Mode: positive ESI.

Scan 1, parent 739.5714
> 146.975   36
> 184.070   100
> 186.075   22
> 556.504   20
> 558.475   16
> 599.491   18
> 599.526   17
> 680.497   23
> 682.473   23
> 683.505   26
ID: Neutral losses: C4H8 to 683.505, C3H9N to 680.497. No confident formula. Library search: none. RT 9.5 min.

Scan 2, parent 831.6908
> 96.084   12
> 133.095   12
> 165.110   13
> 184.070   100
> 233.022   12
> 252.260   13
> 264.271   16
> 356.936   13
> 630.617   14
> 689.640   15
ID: Best ion formula, uncertain: C47H96N2O7P+. A better scan would help confirm this. RT 10.5 min.

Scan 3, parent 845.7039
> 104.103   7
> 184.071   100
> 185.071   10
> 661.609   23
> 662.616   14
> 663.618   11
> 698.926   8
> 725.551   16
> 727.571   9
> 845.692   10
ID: Best ion formula, uncertain: C48H98N2O7P+. A better scan would help confirm this. RT 8.1 min.

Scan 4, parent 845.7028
> 129.137   13 C7H17N2+
> 184.071   100
> 185.072   35
> 186.073   11
> 413.339   12
> 430.112   13
> 491.037   12
> 600.859   11
> 661.611   33
> 726.553   15
ID: Best ion formula, uncertain: C48H98N2O7P+. A better scan would help confirm this. Confidence 0.67. RT 7.6 min.

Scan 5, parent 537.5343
> 124.089   4
> 232.100   4
> 264.264   5
> 281.295   15 C18H37N2+
> 282.279   100 C18H36NO+
> 283.280   25
> 284.282   6
> 299.300   30
> 300.311   6
> 310.306   4
ID: Best ion formula, uncertain: C34H69N2O2+. A better scan would help confirm this. Confidence 0.73. RT 10.6 min.
Chance of each structure for C34H68N2O2 [M+H]+: N-[2-(hexadecanoylamino)ethyl]hexadecanamide, CCCCCCCCCCCCCCCC(=O)NCCNC(=O)CCCCCCCCCCCCCCC: 0.24; 2-hexyl-N-[2-(2-hexyldecanoylamino)ethyl]decanamide, CCCCCCCCC(CCCCCC)C(=O)NCCNC(=O)C(CCCCCC)CCCCCCCC: 0.03; none of these: 0.73

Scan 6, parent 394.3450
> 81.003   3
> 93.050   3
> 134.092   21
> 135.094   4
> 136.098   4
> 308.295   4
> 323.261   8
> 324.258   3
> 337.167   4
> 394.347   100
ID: Composition C28H44N+; not identified further. A better scan would help confirm this. RT 10.6 min.

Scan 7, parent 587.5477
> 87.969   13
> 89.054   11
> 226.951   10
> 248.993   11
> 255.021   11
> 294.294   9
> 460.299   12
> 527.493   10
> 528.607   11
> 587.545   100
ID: Best ion formula, uncertain: C36H72N2NaO2+. This ion alone may not settle the call. RT 10.8 min.

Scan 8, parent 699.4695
> 80.937   13
> 81.066   13
> 158.020   15 C2H9NO5P+
> 184.071   100
> 209.025   15
> 233.189   13 C16H25O+
> 311.294   14 C20H39O2+
> 475.043   15
> 641.525   20
> 695.639   13
ID: Best ion formula, uncertain: C37H68N2O8P+. RT 11.4 min.

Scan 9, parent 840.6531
> 233.084   11
> 235.092   24
> 279.084   64 C14H15O6+
> 280.089   24
> 290.134   11
> 297.096   100 C14H17O7+
> 298.102   24
> 336.141   14 C17H22NO6+
> 409.219   22 C22H33O7+
> 654.493   9 C37H68NO8+ loss of C11H22O2
ID: Likely formula C48H86O10 ([M+NH4]+, ion C48H90NO10+). A better scan would help confirm this. Confidence 0.75. RT 12.5 min.

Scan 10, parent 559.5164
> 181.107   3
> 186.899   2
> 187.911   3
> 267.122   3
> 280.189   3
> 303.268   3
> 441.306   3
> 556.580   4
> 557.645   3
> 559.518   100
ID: Best ion formula, uncertain: C34H68N2NaO2+. This ion alone may not settle the call. RT 10.6 min.

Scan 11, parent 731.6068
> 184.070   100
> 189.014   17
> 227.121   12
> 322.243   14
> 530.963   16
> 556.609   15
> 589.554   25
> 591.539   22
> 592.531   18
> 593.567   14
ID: Best ion formula, uncertain: C41H84N2O6P+. RT 7.2 min.

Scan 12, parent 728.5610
> 184.017   8 C7H7NO3P+
> 184.071   100
> 337.271   9 C21H37O3+
> 542.498   9
> 588.553   8
> 589.547   13
> 591.536   14 C38H71O4+ loss of C3H8NO3P
> 666.498   10
> 667.485   10
> 685.440   12
ID: Tentatively the lipid PC 33:1 (C41H80NO8P, [M+H-H2O]+). Confidence 0.57. RT 8.9 min.

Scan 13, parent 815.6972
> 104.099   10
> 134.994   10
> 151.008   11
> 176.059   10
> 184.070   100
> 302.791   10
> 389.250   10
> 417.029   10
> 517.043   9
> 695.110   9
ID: Best ion formula, uncertain: C47H96N2O6P+. RT 6.4 min.

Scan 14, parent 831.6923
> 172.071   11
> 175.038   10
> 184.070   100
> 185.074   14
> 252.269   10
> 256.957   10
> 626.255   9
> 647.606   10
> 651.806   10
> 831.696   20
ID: Best ion formula, uncertain: C47H96N2O7P+. A better scan would help confirm this. RT 6.9 min.

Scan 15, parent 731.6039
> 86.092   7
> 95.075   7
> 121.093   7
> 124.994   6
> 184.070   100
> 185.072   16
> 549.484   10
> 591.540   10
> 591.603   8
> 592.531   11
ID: Composition C41H84N2O6P+; not identified further. RT 8.6 min.

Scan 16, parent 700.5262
> 184.071   100
> 247.208   11
> 325.275   44
> 326.277   13
> 337.273   17 C21H37O3+
> 364.259   11
> 376.255   10
> 561.494   11
> 563.536   19 C37H71O3+ loss of C2H4NO4P
> 605.546   10 C39H73O4+ loss of H2NO3P
ID: Best ion formula, uncertain: C39H75NO7P+. Confidence 0.64. RT 9.6 min.

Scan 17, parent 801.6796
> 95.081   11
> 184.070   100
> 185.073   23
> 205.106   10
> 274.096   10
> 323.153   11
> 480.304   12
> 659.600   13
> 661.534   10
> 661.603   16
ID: Best ion formula, uncertain: C46H94N2O6P+. RT 8.0 min.

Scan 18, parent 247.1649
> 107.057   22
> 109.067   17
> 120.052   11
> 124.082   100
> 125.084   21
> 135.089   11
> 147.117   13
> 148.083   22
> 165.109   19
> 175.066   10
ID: Best ion formula, uncertain: C12H19N6+. A better scan would help confirm this. Some main peaks are unassigned, so the spectrum may be mixed. RT 13.2 min.

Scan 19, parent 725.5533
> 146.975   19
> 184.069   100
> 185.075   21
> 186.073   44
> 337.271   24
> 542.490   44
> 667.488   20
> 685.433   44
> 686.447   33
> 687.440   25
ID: Best ion formula, uncertain: C41H78N2O6P+. A better scan would help confirm this. RT 9.2 min.

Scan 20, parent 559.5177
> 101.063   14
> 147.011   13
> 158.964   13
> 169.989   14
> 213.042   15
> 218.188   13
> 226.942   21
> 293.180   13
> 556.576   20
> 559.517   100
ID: Best ion formula, uncertain: C34H68N2NaO2+. This ion alone may not settle the call. Some main peaks are unassigned, so the spectrum may be mixed. RT 11.1 min.

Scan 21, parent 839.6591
> 164.006   15
> 184.071   100
> 297.097   18
> 776.591   17 C46H83NO6P+ loss of C2H9NO
> 778.614   16 C46H85NO6P+ loss of C2H7NO
> 780.582   27 C45H83NO7P+ loss of C3H9N
> 781.598   23
> 782.548   19
> 837.690   16
> 839.652   25 precursor
ID: Tentatively the lipid PC O-40:5 (C48H88NO7P, [M+NH4]+). A better scan would help confirm this. Confidence 0.69. RT 9.1 min.

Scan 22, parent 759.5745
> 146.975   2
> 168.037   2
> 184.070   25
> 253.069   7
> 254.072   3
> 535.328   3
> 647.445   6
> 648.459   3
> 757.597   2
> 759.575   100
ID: Best ion formula, uncertain: C42H81NO8P+. The selected precursor is its M+1 isotope peak. RT 10.4 min.

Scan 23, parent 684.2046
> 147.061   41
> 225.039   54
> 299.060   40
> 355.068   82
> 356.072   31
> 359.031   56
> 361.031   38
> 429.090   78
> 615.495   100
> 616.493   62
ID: Reads as siloxane background ion. A better scan would help confirm this. Confidence 0.93. RT 11.2 min.

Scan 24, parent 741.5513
> 86.088   17
> 184.070   100
> 421.225   18
> 558.484   36
> 559.478   25
> 560.494   21
> 603.540   41
> 682.479   29 C36H70NNaO7P+ loss of C3H9N
> 683.479   34
> 741.551   18 precursor
ID: Best ion formula, uncertain: C39H79N2NaO7P+. A better scan would help confirm this. Confidence 0.74. RT 9.0 min.

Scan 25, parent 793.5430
> 146.977   17
> 164.002   12
> 184.071   100
> 542.491   18 C36H64NO2+
> 605.555   19
> 606.552   16
> 666.489   28
> 667.495   25
> 725.559   29
> 726.563   26
ID: Tentatively the lipid PC 36:7 (C44H74NO8P, [M+NH4]+). A better scan would help confirm this. Confidence 0.58. RT 9.9 min.

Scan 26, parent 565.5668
> 275.346   13
> 281.296   21 C18H37N2+
> 282.280   100 C18H36NO+
> 283.281   23
> 284.938   12
> 299.300   22
> 310.310   68 C20H40NO+
> 311.311   26
> 327.336   49 C20H43N2O+
> 328.344   19
ID: Best ion formula, uncertain: C36H73N2O2+. Confidence 0.59. RT 10.4 min.
Chance of each structure for C36H72N2O2 [M+H]+: N-[2-(hexadecanoylamino)ethyl]octadecanamide, CCCCCCCCCCCCCCCCCC(=O)NCCNC(=O)CCCCCCCCCCCCCCC: 0.32; N-[4-(hexadecanoylamino)butyl]hexadecanamide, CCCCCCCCCCCCCCCC(=O)NCCCCNC(=O)CCCCCCCCCCCCCCC: 0.11; none of these: 0.57

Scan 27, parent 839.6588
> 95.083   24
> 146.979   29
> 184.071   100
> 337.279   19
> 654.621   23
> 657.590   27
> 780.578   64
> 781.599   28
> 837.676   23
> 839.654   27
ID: Tentatively the lipid PC O-40:5 (C48H88NO7P, [M+NH4]+). A better scan would help confirm this. Confidence 0.64. RT 8.4 min.

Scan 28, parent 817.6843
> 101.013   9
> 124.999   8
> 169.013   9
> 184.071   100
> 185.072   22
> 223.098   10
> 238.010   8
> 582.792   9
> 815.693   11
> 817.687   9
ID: Best ion formula, uncertain: C46H94N2O7P+. A better scan would help confirm this. RT 6.8 min.

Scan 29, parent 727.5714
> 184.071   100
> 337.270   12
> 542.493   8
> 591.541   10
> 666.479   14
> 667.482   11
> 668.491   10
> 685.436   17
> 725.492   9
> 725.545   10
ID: Best ion formula, uncertain: C41H80N2O6P+. RT 9.1 min.

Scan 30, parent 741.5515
> 184.070   100
> 325.277   18
> 558.491   25
> 603.535   32
> 680.501   25 C39H71NO6P+ loss of C2H7NO
> 681.506   19
> 682.477   23 C38H69NO7P+ loss of C3H9N
> 683.490   29
> 684.492   18 C38H71NO7P+ loss of C3H7N
> 739.565   24
ID: Best ion formula, uncertain: C41H78N2O7P+. A better scan would help confirm this. Confidence 0.61. RT 9.4 min.

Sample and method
Acquired on: maXis
Run type: blank
Study: 3D WinCF Tubes
Keywords: cystic fibrosis
Repository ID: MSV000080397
